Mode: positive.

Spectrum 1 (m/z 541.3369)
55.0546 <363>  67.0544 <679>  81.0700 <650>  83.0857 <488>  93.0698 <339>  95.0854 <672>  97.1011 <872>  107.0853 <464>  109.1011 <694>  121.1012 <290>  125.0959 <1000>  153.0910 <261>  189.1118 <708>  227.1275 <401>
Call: Candidate ion formulas, none certain: C29H49O9+ (100% of fragment height). If C29H49O9+: main product ions: 227.1275 C12H19O4+, 189.1118 C9H17O4+, 153.0910 C9H13O2+, 109.1011 C8H13+, 107.0853 C8H11+, 97.1011 C7H13+, 95.0854 C7H11+, 93.0698 C7H9+, 83.0857 C6H11+, 81.0700 C6H9+, 67.0544 C5H7+, 55.0546 C4H7+. Eluted at 374 s.

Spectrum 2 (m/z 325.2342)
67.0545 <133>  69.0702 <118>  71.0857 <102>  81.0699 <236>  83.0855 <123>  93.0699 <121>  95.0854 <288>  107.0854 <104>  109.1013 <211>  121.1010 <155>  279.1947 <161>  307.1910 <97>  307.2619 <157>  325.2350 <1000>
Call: Fragments with one fitting formula: 109.1013 C8H13+, 107.0854 C8H11+, 95.0854 C7H11+, 93.0699 C7H9+, 83.0855 C6H11+, 81.0699 C6H9+, 71.0857 C5H11+, 69.0702 C5H9+, 67.0545 C5H7+. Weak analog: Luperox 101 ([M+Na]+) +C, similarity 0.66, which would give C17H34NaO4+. Eluted at 375 s.

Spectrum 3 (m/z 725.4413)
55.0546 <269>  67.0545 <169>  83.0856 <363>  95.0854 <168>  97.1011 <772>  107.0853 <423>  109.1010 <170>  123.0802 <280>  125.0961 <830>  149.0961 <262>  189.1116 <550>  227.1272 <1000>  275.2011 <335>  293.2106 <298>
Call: Fragments with one fitting formula: 149.0961 C10H13O+, 109.1010 C8H13+, 107.0853 C8H11+, 97.1011 C7H13+, 95.0854 C7H11+, 83.0856 C6H11+, 67.0545 C5H7+, 55.0546 C4H7+. Candidate ion formulas, none certain: C34H65N2O14+ (100% of fragment height); C46H61O7+ (100% of fragment height). Eluted at 377 s.

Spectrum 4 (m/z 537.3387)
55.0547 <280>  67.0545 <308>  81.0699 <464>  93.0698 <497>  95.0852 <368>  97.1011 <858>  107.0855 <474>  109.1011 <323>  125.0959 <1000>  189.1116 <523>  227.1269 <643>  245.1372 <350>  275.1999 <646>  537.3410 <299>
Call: Fragments with one fitting formula: 109.1011 C8H13+, 107.0855 C8H11+, 97.1011 C7H13+, 95.0852 C7H11+, 93.0698 C7H9+, 81.0699 C6H9+, 67.0545 C5H7+, 55.0547 C4H7+. Candidate ion formulas, none certain: C28H50NaO8+ (95% of fragment height). Eluted at 377 s.

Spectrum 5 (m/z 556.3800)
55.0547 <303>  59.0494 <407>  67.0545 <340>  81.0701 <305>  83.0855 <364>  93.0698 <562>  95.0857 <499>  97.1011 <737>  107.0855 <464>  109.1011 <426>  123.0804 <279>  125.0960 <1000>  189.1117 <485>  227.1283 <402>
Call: Fragments with one fitting formula: 109.1011 C8H13+, 107.0855 C8H11+, 97.1011 C7H13+, 95.0857 C7H11+, 93.0698 C7H9+, 83.0855 C6H11+, 81.0701 C6H9+, 67.0545 C5H7+, 59.0494 C3H7O+, 55.0547 C4H7+. Eluted at 378 s.

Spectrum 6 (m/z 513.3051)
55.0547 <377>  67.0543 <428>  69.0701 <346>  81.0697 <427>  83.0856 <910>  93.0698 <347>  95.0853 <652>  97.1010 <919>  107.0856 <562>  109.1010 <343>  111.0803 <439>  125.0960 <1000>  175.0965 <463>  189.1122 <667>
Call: Candidate ion formulas, none certain: C27H45O9+ (95% of fragment height). If C27H45O9+: fragments: 189.1122 C9H17O4+, 175.0965 C8H15O4+, 111.0803 C7H11O+, 109.1010 C8H13+, 107.0856 C8H11+, 97.1010 C7H13+, 95.0853 C7H11+, 93.0698 C7H9+, 83.0856 C6H11+, 81.0697 C6H9+, 69.0701 C5H9+, 67.0543 C5H7+, 55.0547 C4H7+. Eluted at 379 s.

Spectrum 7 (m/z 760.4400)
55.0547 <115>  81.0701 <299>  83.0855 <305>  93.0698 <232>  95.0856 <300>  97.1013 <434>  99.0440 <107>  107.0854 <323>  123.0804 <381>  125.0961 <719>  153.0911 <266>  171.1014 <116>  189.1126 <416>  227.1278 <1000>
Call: Fragments with one fitting formula: 171.1014 C9H15O3+, 153.0911 C9H13O2+, 107.0854 C8H11+, 99.0440 C5H7O2+, 97.1013 C7H13+, 95.0856 C7H11+, 93.0698 C7H9+, 83.0855 C6H11+, 81.0701 C6H9+. Eluted at 383 s.

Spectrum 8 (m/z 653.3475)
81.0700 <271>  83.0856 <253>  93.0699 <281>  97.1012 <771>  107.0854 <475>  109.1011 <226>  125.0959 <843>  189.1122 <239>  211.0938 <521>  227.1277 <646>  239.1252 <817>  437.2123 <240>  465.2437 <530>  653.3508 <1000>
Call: C32H54NaO12+; most likely C32H54O12 as [M+Na]+. No structure assigned. Eluted at 387 s.
Annotated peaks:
  653.3508: precursor
  239.1252: C11H20NaO4+
  227.1277: C12H19O4+
  211.0938: C9H16NaO4+
  189.1122: C9H17O4+
  109.1011: C8H13+
  107.0854: C8H11+
  97.1012: C7H13+
  93.0699: C7H9+
  83.0856: C6H11+
  81.0700: C6H9+

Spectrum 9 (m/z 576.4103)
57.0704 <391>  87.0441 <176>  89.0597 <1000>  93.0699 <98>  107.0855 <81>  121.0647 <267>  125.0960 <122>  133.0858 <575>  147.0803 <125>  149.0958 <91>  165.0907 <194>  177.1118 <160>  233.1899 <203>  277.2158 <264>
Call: [M+NH4]+ of C30H54O9; best candidate, uncertain: Anapoe-X-114, CC(C)(C)CC(C)(C)c1ccc(OCCOCCOCCOCCOCCOCCOCCOCCO)cc1. Eluted at 387 s.
Possible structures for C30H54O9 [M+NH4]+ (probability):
  Anapoe-X-114, CC(C)(C)CC(C)(C)c1ccc(OCCOCCOCCOCCOCCOCCOCCOCCO)cc1: 0.51
  CCCCCCCCc1ccc(OCCOCCOCCOCCOCCOCCOCCOCCO)cc1: 0.11
  other: 0.38
Annotated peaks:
  277.2158: C18H29O2+
  233.1899: C16H25O+
  177.1118: C8H17O4+
  165.0907: C10H13O2+
  149.0958: C10H13O+
  147.0803: C10H11O+
  133.0858: C6H13O3+
  121.0647: C8H9O+
  107.0855: C8H11+
  93.0699: C7H9+
  89.0597: C4H9O2+
  87.0441: C4H7O2+
  57.0704: C4H9+

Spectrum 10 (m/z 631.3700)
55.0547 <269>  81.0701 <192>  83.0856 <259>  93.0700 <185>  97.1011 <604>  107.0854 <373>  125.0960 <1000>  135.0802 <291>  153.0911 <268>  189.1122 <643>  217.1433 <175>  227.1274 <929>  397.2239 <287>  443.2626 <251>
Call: Tentative composition C32H55O12+. A better scan would help confirm this. Eluted at 387 s.
Annotated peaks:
  443.2626: C23H39O8+ (loss of C9H16O4)
  227.1274: C12H19O4+
  217.1433: C11H21O4+
  189.1122: C9H17O4+
  153.0911: C9H13O2+
  107.0854: C8H11+
  97.1011: C7H13+
  93.0700: C7H9+
  83.0856: C6H11+
  81.0701: C6H9+
  55.0547: C4H7+

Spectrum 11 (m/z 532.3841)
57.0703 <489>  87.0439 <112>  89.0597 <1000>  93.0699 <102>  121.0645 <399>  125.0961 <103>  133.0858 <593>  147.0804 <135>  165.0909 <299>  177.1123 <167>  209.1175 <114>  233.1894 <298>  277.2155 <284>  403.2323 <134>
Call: [M+NH4]+ of C28H50O8, probably CC(C)(C)CC(C)(C)c1ccc(OCCOCCOCCOCCOCCOCCOCCO)cc1. Class: Benzene and substituted derivatives. Eluted at 387 s.
Possible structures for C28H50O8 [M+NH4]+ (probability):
  CC(C)(C)CC(C)(C)c1ccc(OCCOCCOCCOCCOCCOCCOCCO)cc1: 0.76
  other: 0.24
Annotated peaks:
  403.2323: C20H35O8+ from *c1ccc(OCCOCCOCCOCCOCCOCCOCCO)cc1
  277.2155: C18H29O2+ from *CCOCCOc1ccc(C(C)(C)CC(C)(C)C)cc1
  233.1894: C16H25O+ from *CCOc1ccc(C(C)(C)CC(C)(C)C)cc1
  209.1175: C12H17O3+
  165.0909: C10H13O2+
  147.0804: C10H11O+
  121.0645: C8H9O+
  93.0699: C7H9+
  87.0439: C4H7O2+
  57.0703: C4H9+ from *C(C)(C)C

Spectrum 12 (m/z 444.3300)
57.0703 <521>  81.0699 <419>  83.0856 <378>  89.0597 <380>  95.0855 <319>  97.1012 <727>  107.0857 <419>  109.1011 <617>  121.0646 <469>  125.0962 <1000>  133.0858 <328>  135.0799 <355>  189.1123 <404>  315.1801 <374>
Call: Tentative composition C24H46NO6+. Eluted at 389 s.
Annotated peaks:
  315.1801: C16H27O6+ (loss of C8H19N)
  189.1123: C9H17O4+
  121.0646: C8H9O+
  109.1011: C8H13+
  107.0857: C8H11+
  97.1012: C7H13+
  95.0855: C7H11+
  83.0856: C6H11+
  81.0699: C6H9+
  57.0703: C4H9+

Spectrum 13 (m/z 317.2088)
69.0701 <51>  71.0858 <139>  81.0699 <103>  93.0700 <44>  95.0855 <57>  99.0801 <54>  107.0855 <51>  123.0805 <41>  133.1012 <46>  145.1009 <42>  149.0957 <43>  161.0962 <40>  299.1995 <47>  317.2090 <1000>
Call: Tentative composition C18H30NaO3+. Another ion of the same compound would help confirm this. Eluted at 390 s.
Annotated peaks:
  317.2090: precursor
  161.0962: C11H13O+ (loss of C7H17NaO2)
  149.0957: C10H13O+ (loss of C8H17NaO2)
  145.1009: C11H13+ (loss of C7H17NaO3)
  133.1012: C10H13+ (loss of C8H17NaO3)
  107.0855: C8H11+
  99.0801: C6H11O+
  95.0855: C7H11+
  93.0700: C7H9+
  81.0699: C6H9+
  71.0858: C5H11+
  69.0701: C5H9+

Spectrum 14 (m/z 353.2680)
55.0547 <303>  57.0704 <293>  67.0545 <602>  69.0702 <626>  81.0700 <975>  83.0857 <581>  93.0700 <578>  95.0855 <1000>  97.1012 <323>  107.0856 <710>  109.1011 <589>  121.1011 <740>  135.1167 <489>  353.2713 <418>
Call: Tentatively the lipid MG 18:3 (C21H36O4, [M+H]+). Eluted at 390 s.
Annotated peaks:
  353.2713: precursor
  135.1167: C10H15+
  109.1011: C8H13+
  107.0856: C8H11+
  97.1012: C7H13+
  95.0855: C7H11+
  93.0700: C7H9+
  83.0857: C6H11+
  81.0700: C6H9+
  69.0702: C5H9+
  67.0545: C5H7+
  57.0704: C4H9+
  55.0547: C4H7+

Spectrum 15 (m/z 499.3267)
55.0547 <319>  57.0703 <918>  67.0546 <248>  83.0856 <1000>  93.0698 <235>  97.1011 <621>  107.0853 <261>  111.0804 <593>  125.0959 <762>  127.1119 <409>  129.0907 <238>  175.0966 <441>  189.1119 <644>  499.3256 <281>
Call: Tentative composition C28H43N4O4+. The call may need more than this one scan. Eluted at 392 s.
Possible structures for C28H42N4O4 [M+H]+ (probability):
  O=C(CCc1ccccc1O)NCCCNCCCCNCCCNC(=O)CCc1ccccc1O: 0.09
  NCCCNCCCCN(CCCNC(=O)CCc1ccc(O)cc1)C(=O)CCc1ccc(O)cc1 (in silico): 0.04
  other: 0.87
Annotated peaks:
  499.3256: precursor
  189.1119: C9H17O4+
  175.0966: C8H15O4+
  129.0907: C7H13O2+
  127.1119: C8H15O+
  111.0804: C7H11O+
  107.0853: C8H11+
  97.1011: C7H13+
  93.0698: C7H9+
  83.0856: C6H11+
  67.0546: C5H7+
  57.0703: C4H9+
  55.0547: C4H7+

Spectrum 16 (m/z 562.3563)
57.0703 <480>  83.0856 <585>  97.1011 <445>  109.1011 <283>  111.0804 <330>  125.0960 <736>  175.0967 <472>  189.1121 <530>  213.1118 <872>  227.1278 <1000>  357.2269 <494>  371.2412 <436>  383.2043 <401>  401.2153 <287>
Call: Tentative composition C28H52NO10+. Eluted at 395 s.
Annotated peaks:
  357.2269: C19H33O6+
  227.1278: C12H19O4+
  213.1118: C11H17O4+
  189.1121: C9H17O4+
  175.0967: C8H15O4+
  111.0804: C7H11O+
  109.1011: C8H13+
  97.1011: C7H13+
  83.0856: C6H11+
  57.0703: C4H9+

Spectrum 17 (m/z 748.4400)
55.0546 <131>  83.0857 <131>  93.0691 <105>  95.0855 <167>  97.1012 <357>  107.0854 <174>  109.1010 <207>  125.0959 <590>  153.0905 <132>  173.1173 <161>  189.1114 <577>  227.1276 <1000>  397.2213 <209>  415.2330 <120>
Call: Fragments with one fitting formula: 173.1173 C9H17O3+, 109.1010 C8H13+, 107.0854 C8H11+, 97.1012 C7H13+, 95.0855 C7H11+, 83.0857 C6H11+, 55.0546 C4H7+. Candidate ion formulas, none certain: C44H62NO9+ (96% of fragment height); C37H67NO12P+ (96% of fragment height). Eluted at 397 s.

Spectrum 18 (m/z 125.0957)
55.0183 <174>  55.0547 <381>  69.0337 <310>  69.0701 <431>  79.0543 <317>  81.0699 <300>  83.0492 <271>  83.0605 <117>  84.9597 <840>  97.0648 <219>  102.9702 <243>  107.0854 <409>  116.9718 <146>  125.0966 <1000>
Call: Tentative composition C8H13O+. May be an in-source fragment. Eluted at 401 s.
Annotated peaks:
  107.0854: C8H11+ (loss of H2O)
  97.0648: C6H9O+ (loss of C2H4)
  83.0492: C5H7O+ (loss of C3H6)
  81.0699: C6H9+ (loss of C2H4O)
  79.0543: C6H7+ (loss of C2H6O)
  69.0701: C5H9+ (loss of C3H4O)
  69.0337: C4H5O+ (loss of C4H8)
  55.0547: C4H7+ (loss of C4H6O)
  55.0183: C3H3O+ (loss of C5H10)

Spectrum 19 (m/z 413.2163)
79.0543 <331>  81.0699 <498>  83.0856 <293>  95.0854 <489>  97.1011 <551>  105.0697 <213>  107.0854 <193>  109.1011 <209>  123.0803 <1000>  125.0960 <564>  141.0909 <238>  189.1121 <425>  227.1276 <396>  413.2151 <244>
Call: Candidate ion formulas, none certain: C21H33O8+ (96% of fragment height). The first would be C21H32O8 as [M+H]+. If C21H33O8+: assigned ions: 227.1276 C12H19O4+, 189.1121 C9H17O4+, 141.0909 C8H13O2+, 109.1011 C8H13+, 107.0854 C8H11+, 105.0697 C8H9+, 97.1011 C7H13+, 95.0854 C7H11+, 83.0856 C6H11+, 81.0699 C6H9+, 79.0543 C6H7+. Eluted at 404 s.

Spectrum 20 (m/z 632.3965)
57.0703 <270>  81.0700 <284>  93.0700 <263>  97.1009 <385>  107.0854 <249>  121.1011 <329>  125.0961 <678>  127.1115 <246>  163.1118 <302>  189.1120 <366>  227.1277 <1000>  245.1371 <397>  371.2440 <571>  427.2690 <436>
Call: Tentative composition C32H58NO11+. Eluted at 405 s.
Annotated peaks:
  427.2690: C23H39O7+
  227.1277: C12H19O4+
  189.1120: C9H17O4+
  163.1118: C11H15O+
  127.1115: C8H15O+
  107.0854: C8H11+
  97.1009: C7H13+
  93.0700: C7H9+
  81.0700: C6H9+
  57.0703: C4H9+

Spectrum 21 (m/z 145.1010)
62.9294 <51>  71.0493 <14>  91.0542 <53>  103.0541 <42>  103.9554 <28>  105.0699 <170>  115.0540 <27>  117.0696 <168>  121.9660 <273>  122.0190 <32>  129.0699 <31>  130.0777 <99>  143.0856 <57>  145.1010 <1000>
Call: Ion formula C11H13+; adduct and structure open. Eluted at 406 s.
Annotated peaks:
  145.1010: precursor
  130.0777: C10H10+•
  129.0699: C10H9+ (loss of CH4)
  117.0696: C9H9+ (loss of C2H4)
  115.0540: C9H7+ (loss of C2H6)
  105.0699: C8H9+ (loss of C3H4)
  103.0541: C8H7+ (loss of C3H6)
  91.0542: C7H7+ (loss of C4H6)

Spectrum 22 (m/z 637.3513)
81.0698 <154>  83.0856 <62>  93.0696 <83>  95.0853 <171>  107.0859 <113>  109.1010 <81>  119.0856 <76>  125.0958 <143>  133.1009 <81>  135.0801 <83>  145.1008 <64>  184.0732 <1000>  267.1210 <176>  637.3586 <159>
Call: Fragments with one fitting formula: 145.1008 C11H13+, 133.1009 C10H13+, 119.0856 C9H11+, 109.1010 C8H13+, 107.0859 C8H11+, 95.0853 C7H11+, 93.0696 C7H9+, 83.0856 C6H11+, 81.0698 C6H9+. Eluted at 407 s.

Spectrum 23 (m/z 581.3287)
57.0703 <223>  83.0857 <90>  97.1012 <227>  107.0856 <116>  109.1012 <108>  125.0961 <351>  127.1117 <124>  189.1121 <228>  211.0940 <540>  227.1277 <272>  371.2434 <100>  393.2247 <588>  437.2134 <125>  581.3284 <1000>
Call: Tentative composition C29H50NaO10+. Eluted at 407 s.
Annotated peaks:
  581.3284: precursor
  437.2134: C21H34NaO8+ (loss of C8H16O2)
  393.2247: C20H34NaO6+ (loss of C9H16O4)
  371.2434: C20H35O6+
  227.1277: C12H19O4+
  211.0940: C9H16NaO4+
  189.1121: C9H17O4+
  127.1117: C8H15O+
  109.1012: C8H13+
  107.0856: C8H11+
  97.1012: C7H13+
  83.0857: C6H11+
  57.0703: C4H9+

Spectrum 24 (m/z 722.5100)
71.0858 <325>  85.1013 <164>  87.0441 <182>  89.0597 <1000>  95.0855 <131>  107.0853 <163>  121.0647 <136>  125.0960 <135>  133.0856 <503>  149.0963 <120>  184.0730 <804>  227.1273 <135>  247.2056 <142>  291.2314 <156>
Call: Tentative composition C41H73NO7P+. The call may need more than this one scan. Eluted at 409 s.
Annotated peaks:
  291.2314: C19H31O2+
  247.2056: C17H27O+
  227.1273: C12H19O4+
  184.0730: C5H15NO4P+
  149.0963: C10H13O+
  121.0647: C8H9O+
  107.0853: C8H11+
  95.0855: C7H11+
  87.0441: C4H7O2+
  85.1013: C6H13+
  71.0858: C5H11+

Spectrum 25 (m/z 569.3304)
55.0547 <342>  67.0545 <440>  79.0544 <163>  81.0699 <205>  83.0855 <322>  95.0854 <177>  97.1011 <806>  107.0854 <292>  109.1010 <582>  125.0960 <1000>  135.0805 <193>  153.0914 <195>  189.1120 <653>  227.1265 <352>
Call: Candidate ion formulas, none certain: C30H49O10+ (90% of fragment height). If C30H49O10+: main product ions: 189.1120 C9H17O4+, 153.0914 C9H13O2+, 109.1010 C8H13+, 107.0854 C8H11+, 97.1011 C7H13+, 95.0854 C7H11+, 83.0855 C6H11+, 81.0699 C6H9+, 79.0544 C6H7+, 67.0545 C5H7+, 55.0547 C4H7+. Eluted at 409 s.

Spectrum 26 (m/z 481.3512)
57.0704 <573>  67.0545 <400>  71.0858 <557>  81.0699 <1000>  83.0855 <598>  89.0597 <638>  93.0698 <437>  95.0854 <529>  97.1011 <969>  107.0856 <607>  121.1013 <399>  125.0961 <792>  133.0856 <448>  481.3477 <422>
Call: Tentative composition C28H49O6+. Eluted at 417 s.
Annotated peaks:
  481.3477: precursor
  107.0856: C8H11+
  97.1011: C7H13+
  95.0854: C7H11+
  93.0698: C7H9+
  83.0855: C6H11+
  81.0699: C6H9+
  71.0858: C5H11+
  67.0545: C5H7+
  57.0704: C4H9+

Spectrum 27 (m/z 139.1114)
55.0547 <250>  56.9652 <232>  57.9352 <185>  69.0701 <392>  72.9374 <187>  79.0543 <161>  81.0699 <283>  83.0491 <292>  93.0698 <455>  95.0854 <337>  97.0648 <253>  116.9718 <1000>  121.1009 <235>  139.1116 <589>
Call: Ion formula C9H15O+; adduct and structure open. Eluted at 419 s.
Possible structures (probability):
  Trans,cis-2,6-Nonadienal, CCC=CCCC=CC=O as [M+H]+: 0.06
  4-Hydroxynonenal, CCCCCC(O)C=CC=O as [M+H-H2O]+: 0.05
  2-prop-2-enylcyclohexan-1-one, C=CCC1CCCCC1=O as [M+H]+: 0.03
  other: 0.86
Annotated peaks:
  139.1116: precursor
  97.0648: C6H9O+ (loss of C3H6)
  95.0854: C7H11+ (loss of C2H4O)
  93.0698: C7H9+ (loss of C2H6O)
  83.0491: C5H7O+ (loss of C4H8)
  81.0699: C6H9+ (loss of C3H6O)
  79.0543: C6H7+ (loss of C3H8O)
  69.0701: C5H9+ (loss of C4H6O)
  55.0547: C4H7+ (loss of C5H8O)

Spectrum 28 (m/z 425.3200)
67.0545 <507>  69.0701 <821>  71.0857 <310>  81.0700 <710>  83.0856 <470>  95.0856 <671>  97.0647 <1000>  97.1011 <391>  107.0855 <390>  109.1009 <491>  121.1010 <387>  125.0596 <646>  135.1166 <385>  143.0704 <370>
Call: Fragments with one fitting formula: 143.0704 C7H11O3+, 135.1166 C10H15+, 125.0596 C7H9O2+, 109.1009 C8H13+, 107.0855 C8H11+, 97.1011 C7H13+, 97.0647 C6H9O+, 95.0856 C7H11+, 83.0856 C6H11+, 81.0700 C6H9+, 71.0857 C5H11+, 69.0701 C5H9+, 67.0545 C5H7+. Eluted at 420 s.

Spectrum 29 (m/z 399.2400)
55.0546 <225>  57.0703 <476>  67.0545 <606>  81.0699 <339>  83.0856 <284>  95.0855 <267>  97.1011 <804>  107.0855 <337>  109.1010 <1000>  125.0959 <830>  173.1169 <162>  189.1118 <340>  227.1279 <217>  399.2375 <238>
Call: Fragments with one fitting formula: 173.1169 C9H17O3+, 109.1010 C8H13+, 107.0855 C8H11+, 97.1011 C7H13+, 95.0855 C7H11+, 83.0856 C6H11+, 81.0699 C6H9+, 67.0545 C5H7+, 57.0703 C4H9+, 55.0546 C4H7+. Eluted at 420 s.

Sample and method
Source: Homo sapiens
Instrument: Q Exactive
Preparation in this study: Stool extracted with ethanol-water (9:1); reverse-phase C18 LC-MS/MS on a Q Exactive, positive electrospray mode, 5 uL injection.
Time: visit 1
Material: stool
Extract: ethanol-water (9:1)
Method: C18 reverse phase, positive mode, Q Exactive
Treatment: sleep restriction/sleep loss
Study: ONR Primary - Stool
MassIVE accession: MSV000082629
